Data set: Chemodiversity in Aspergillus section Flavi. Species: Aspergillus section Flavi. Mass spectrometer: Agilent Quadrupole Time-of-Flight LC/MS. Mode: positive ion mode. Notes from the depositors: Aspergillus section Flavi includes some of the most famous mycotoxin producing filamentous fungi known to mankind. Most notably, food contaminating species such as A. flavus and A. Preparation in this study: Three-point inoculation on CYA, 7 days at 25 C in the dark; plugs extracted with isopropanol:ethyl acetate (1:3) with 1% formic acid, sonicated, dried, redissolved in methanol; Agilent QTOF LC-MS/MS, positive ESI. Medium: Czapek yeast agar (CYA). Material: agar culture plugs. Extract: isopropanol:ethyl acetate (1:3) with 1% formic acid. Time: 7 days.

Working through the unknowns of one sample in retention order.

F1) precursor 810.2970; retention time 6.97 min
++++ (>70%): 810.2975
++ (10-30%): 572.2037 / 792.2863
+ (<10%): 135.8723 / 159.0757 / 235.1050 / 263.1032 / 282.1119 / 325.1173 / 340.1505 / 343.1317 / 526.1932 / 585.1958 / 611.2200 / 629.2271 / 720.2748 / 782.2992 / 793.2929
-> Tentative composition C42H44N5O12+. A better scan would help confirm this.
Peak formulas, by exact mass: 810.2975 C42H44N5O12+ precursor | 793.2929 C42H43N5O11+• | 792.2863 C42H42N5O11+ | 782.2992 C41H44N5O11+ | 629.2271 C38H33N2O7+ | 340.1505 C15H22N3O6+ | 325.1173 C18H17N2O4+ | 282.1119 C17H16NO3+ | 263.1032 C13H15N2O4+ | 159.0757 C6H11N2O3+

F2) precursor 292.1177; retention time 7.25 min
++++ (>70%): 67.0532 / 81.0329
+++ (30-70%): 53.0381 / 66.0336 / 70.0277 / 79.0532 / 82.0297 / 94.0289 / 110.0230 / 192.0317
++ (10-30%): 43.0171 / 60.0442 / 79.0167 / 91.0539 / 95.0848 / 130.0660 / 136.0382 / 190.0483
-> Ion C15H18NO5+, likely [M+H]+ of C15H17NO5; structure open.
Peak formulas, by exact mass: 190.0483 C10H8NO3+ | 136.0382 C7H6NO2+ | 110.0230 C5H4NO2+ | 95.0848 C7H11+ | 94.0289 C5H4NO+ | 91.0539 C7H7+ | 81.0329 C5H5O+ | 79.0532 C6H7+ | 79.0167 C5H3O+ | 70.0277 C3H4NO+ | 67.0532 C5H7+ | 66.0336 C4H4N+ | 60.0442 C2H6NO+ | 53.0381 C4H5+ | 43.0171 C2H3O+

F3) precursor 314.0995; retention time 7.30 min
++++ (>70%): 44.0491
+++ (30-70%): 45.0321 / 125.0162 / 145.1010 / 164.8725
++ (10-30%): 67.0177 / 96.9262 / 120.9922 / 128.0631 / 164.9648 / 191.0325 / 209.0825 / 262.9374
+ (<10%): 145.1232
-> Ion C15H17NNaO5+, likely [M+Na]+ of C15H17NO5; structure open. Another ion of the same compound would help confirm this.
Peak formulas, by exact mass: 209.0825 C14H11NO+• | 191.0325 C10H7O4+ | 145.1010 C11H13+ | 67.0177 C4H3O+ | 44.0491 C2H6N+

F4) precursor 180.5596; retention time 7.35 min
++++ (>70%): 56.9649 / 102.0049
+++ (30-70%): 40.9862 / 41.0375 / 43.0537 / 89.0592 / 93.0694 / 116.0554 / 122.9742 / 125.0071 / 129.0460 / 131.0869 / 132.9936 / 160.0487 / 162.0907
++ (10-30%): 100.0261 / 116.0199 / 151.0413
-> No formula scored well. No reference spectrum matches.

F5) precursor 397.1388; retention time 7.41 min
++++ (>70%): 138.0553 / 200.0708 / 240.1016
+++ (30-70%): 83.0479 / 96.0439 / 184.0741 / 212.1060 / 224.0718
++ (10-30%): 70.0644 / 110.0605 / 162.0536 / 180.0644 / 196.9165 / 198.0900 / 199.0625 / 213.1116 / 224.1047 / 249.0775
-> Ranked ion formulas (unconfirmed): C21H21N2O6+ (91% of fragment height). If right, neutral C21H20N2O6, [M+H]+. If C21H21N2O6+: fragments: 240.1016 C15H14NO2+, 212.1060 C14H14NO+, 200.0708 C12H10NO2+, 198.0900 C13H12NO+, 184.0741 C12H10NO+, 180.0644 C9H10NO3+, 162.0536 C9H8NO2+, 138.0553 C7H8NO2+, 110.0605 C6H8NO+, 96.0439 C5H6NO+, 83.0479 C5H7O+, 70.0644 C4H8N+. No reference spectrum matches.

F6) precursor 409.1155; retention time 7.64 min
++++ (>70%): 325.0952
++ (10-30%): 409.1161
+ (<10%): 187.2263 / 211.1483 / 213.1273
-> Ion C20H22KN2O5+, likely [M+K]+ of C20H22N2O5; structure open. Another ion of the same compound would help confirm this.
Peak formulas, by exact mass: 409.1161 C20H22KN2O5+ precursor | 325.0952 C16H18KN2O3+ | 213.1273 C15H17O+ | 211.1483 C16H19+

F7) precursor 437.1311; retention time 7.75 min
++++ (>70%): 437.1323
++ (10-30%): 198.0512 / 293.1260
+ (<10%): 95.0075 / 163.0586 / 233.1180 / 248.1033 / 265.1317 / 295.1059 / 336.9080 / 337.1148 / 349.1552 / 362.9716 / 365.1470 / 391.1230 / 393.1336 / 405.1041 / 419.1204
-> Ion C21H22N2NaO7+, likely [M+Na]+ of C21H22N2O7; structure open. Another ion of the same compound would help confirm this.
Peak formulas, by exact mass: 437.1323 C21H22N2NaO7+ precursor | 419.1204 C21H20N2NaO6+ | 405.1041 C20H18N2NaO6+ | 391.1230 C20H20N2NaO5+ | 337.1148 C17H18N2NaO4+ | 248.1033 C15H15NNaO+ | 233.1180 C14H17O3+ | 198.0512 C10H9NNaO2+

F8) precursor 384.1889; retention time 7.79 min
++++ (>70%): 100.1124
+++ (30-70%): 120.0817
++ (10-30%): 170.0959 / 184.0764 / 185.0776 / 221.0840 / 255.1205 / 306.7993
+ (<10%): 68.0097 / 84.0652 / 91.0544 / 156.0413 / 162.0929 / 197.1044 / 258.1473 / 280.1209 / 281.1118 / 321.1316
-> Ion C19H27N3NaO4+, likely [M+Na]+ of C19H27N3O4; structure open. Class: Carboxylic acids and derivatives. A better scan would help confirm this.
Peak formulas, by exact mass: 255.1205 C11H17N3O4+• | 197.1044 C11H14N2Na+ | 185.0776 C7H14NaO4+ | 184.0764 C12H10NO+ | 170.0959 C12H12N+ | 156.0413 C8H7NNaO+ | 100.1124 C6H14N+ | 91.0544 C7H7+

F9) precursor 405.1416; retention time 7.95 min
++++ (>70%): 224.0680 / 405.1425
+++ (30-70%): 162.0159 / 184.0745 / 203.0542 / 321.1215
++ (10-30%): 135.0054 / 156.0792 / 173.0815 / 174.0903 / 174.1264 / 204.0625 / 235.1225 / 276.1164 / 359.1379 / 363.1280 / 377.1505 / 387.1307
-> Losses from the precursor: H2O to 387.1307. Ranked ion formulas (unconfirmed): C21H22N2NaO5+ (83% of fragment height). If right, neutral C21H22N2O5, [M+Na]+. If C21H22N2NaO5+: main product ions: 387.1307 C21H20N2NaO4+, 359.1379 C20H20N2NaO3+, 235.1225 C16H15N2+, 224.0680 C12H11NNaO2+, 204.0625 C9H11NNaO3+, 184.0745 C12H10NO+, 174.1264 C12H16N+, 174.0903 C11H12NO+, 173.0815 C8H13O4+, 162.0159 C6H5NNaO3+, 135.0054 C5H4NaO3+. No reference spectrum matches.

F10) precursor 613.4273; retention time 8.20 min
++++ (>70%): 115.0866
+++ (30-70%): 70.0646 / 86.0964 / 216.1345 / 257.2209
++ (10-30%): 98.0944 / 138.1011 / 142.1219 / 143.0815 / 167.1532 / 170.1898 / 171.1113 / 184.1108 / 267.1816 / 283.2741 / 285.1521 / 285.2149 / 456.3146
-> Fragments with one fitting formula: 170.1898 C11H24N+, 167.1532 C10H19N2+, 115.0866 C5H11N2O+, 86.0964 C5H12N+, 70.0646 C4H8N+. No formula scored well. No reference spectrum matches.

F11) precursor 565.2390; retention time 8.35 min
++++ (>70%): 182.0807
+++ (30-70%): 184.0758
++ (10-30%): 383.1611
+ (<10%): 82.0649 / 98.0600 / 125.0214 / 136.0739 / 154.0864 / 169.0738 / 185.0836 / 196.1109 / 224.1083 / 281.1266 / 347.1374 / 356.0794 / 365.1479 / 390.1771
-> Fragments with one fitting formula: 154.0864 C8H12NO2+, 98.0600 C5H8NO+, 82.0649 C5H8N+. No formula scored well. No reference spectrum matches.

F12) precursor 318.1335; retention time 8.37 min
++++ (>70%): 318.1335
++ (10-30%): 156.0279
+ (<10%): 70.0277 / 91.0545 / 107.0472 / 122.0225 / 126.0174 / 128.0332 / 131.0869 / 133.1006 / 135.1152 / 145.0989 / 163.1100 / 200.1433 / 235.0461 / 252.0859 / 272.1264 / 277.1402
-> Tentative composition C17H20NO5+.
Possible structures for C17H19NO5 [M+H]+ (probability): Cc1cc2c(o1)CC(C)(C)CC2NC(=O)c1ccc(C(=O)O)o1, p=39% | Cc1cc2c(o1)CC(C)(C)CC2NC(=O)c1cc(C(=O)O)co1, p=8% | something else, p=53%
Peak formulas, by exact mass: 318.1335 C17H20NO5+ precursor | 272.1264 C16H18NO3+ | 252.0859 C12H14NO5+ | 200.1433 C14H18N+ | 156.0279 C6H6NO4+ | 133.1006 C10H13+ | 128.0332 C5H6NO3+ | 126.0174 C5H4NO3+ | 122.0225 C6H4NO2+ | 91.0545 C7H7+ | 70.0277 C3H4NO+

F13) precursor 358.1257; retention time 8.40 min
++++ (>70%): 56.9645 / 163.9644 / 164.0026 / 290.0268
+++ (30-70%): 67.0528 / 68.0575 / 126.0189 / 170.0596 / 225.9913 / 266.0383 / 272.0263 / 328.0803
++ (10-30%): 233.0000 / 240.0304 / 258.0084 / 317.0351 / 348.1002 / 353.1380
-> The ion is C17H21NNaO6+. Another ion of the same compound would help confirm this. Some main peaks are unassigned, so the spectrum may be mixed.

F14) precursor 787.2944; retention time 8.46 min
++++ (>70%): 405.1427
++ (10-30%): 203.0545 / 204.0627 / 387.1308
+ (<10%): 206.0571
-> Ion C42H44N4NaO10+, likely [2M+Na]+ of C21H22N2O5; structure open. Another ion of the same compound would help confirm this.
Peak formulas, by exact mass: 204.0627 C9H11NNaO3+

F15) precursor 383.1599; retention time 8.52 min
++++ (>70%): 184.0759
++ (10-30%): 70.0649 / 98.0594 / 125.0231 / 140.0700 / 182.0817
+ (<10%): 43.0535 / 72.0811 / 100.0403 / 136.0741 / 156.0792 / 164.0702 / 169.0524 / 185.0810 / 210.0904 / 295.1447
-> Ranked ion formulas (unconfirmed): C21H23N2O5+ (89% of fragment height). If right, neutral C21H22N2O5, [M+H]+. If C21H23N2O5+: fragment formulas: 184.0759 C12H10NO+, 182.0817 C9H12NO3+, 164.0702 C9H10NO2+, 140.0700 C7H10NO2+, 125.0231 C6H5O3+, 98.0594 C5H8NO+, 70.0649 C4H8N+, 43.0535 C3H7+. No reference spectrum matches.
